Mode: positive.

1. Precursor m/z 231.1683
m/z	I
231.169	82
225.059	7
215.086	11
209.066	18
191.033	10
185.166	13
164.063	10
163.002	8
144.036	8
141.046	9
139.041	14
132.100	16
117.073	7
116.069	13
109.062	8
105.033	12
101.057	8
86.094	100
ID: Low-mass fragments fit 116.069 C5H10NO2+. Retention 0.7 min.

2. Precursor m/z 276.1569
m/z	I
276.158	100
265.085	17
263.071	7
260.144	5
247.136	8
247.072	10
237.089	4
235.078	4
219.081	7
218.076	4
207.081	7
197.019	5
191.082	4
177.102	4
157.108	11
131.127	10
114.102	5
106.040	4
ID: Low-mass fragments fit 157.108 C6H13N4O+, 114.102 C5H12N3+. Retention 2.4 min.

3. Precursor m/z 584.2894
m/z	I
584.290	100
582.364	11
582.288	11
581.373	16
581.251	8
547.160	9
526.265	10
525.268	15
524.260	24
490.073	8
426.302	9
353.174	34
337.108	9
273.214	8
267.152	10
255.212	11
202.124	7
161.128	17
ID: Low-mass fragments fit 161.128 C7H17N2O2+. Retention 3.6 min.

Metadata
Species: Homo sapiens
Acquired on: maXis
Study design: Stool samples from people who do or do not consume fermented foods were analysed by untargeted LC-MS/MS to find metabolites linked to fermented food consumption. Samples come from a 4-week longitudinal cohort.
Run details: material: feces
Study: Danone fermentation study
